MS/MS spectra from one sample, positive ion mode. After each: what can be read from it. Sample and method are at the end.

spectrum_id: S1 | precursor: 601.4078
[119.085, 97] [C9H11+],
[135.118, 80] [C10H15+],
[158.079, 80],
[159.119, 69],
[189.163, 216] [C14H21+],
[191.180, 294] [C14H23+],
[201.165, 114],
[203.179, 999] [C15H23+],
[204.184, 179],
[205.193, 99],
[217.190, 72],
[338.272, 74],
[387.240, 79],
[393.227, 89] [C22H33O6+],
[393.356, 202],
[439.357, 87] [C30H47O2+],
[567.338, 73],
[580.287, 70],
[583.402, 150],
[598.321, 91],
[599.383, 106],
[601.407, 884] [C36H57O7+ (precursor)]
Result: Tentative composition C36H57O7+. This scan alone may not settle the call. Estimated probability 0.83. Retention time: 7.1 min.

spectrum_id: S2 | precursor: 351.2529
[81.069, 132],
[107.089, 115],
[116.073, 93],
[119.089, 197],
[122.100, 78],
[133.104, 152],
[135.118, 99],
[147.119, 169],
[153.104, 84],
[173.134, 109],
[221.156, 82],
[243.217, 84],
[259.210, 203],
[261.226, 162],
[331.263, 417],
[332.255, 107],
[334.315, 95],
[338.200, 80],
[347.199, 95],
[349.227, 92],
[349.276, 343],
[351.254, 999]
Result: Tentative composition C21H35O4+. Some main peaks are unassigned, so the spectrum may be mixed. Retention time: 7.0 min.

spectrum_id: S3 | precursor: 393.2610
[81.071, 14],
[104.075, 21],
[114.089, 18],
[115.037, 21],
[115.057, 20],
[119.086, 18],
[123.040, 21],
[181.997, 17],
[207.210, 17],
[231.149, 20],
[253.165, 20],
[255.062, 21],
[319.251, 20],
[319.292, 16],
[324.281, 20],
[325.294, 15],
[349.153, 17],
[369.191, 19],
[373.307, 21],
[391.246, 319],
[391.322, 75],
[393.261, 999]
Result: Tentative composition C21H38NaO5+. Retention time: 6.9 min.

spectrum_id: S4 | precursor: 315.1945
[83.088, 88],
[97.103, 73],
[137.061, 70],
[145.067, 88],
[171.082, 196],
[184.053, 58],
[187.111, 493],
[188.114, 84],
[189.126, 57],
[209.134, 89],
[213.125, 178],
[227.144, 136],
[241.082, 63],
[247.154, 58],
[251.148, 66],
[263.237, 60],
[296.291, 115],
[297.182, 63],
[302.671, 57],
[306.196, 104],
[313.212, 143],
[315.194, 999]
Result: Tentative composition C20H27O3+. Retention time: 7.1 min.

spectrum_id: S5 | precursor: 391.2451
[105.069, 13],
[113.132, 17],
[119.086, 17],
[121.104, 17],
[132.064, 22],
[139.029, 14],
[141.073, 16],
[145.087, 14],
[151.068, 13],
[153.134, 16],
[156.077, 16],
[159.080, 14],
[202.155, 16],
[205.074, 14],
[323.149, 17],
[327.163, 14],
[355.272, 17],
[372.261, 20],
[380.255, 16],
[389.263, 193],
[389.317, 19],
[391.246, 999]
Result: Fragments with one fitting formula: 156.077 C6H10N3O2+, 113.132 C8H17+. Retention time: 7.0 min.

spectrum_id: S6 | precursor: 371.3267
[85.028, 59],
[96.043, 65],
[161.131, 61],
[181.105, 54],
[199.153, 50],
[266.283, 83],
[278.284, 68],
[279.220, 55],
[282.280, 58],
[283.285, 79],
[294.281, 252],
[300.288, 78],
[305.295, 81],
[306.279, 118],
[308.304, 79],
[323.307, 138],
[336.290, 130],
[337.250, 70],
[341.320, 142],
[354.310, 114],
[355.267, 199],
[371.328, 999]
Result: Tentative composition C21H43N2O3+. This scan alone may not settle the call. Retention time: 7.0 min.

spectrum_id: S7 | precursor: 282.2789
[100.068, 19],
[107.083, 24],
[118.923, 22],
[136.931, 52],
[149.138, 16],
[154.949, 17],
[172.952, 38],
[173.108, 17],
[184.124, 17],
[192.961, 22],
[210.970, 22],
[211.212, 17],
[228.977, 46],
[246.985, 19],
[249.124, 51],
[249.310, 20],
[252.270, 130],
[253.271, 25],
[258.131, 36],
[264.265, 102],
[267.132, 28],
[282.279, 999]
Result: Composition C18H36NO+; not identified further. Retention time: 6.8 min.

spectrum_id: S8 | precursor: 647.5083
[95.084, 57],
[107.086, 68] [C8H11+],
[109.101, 73] [C8H13+],
[124.114, 66],
[137.104, 49],
[173.131, 74],
[243.208, 103],
[253.193, 59],
[261.222, 295] [C18H29O+],
[279.233, 999] [C18H31O2+],
[280.236, 190],
[297.242, 794] [C18H33O3+],
[298.242, 116],
[298.270, 62],
[315.251, 810],
[316.257, 140],
[333.265, 491] [C18H37O5+],
[357.280, 69],
[644.348, 51],
[644.382, 59],
[645.427, 100],
[647.506, 280] [C36H71O9+ (precursor)]
Result: Tentative composition C36H71O9+. This scan alone may not settle the call. Estimated probability 0.86. Retention time: 6.9 min.
Ranked candidates for C36H70O9 [M+H]+: 0.16 O=C(O)CCCCCCCC(O)C(O)CCCCCCCCOC(=O)CCCCCCCC(O)C(O)CCCCCCCCO; 0.84 not listed

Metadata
Species: Mus musculus
Instrument: maXis
Preparation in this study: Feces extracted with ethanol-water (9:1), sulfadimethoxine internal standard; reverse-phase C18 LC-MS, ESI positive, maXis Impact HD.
This injection: method: reverse phase C18, ESI positive, maXis Impact HD; health: no IgA; antibiotics: none; extract: ethanol-water (9:1); treatment: normal chow diet; material: feces; strain: FVB; time: 4 months
Project: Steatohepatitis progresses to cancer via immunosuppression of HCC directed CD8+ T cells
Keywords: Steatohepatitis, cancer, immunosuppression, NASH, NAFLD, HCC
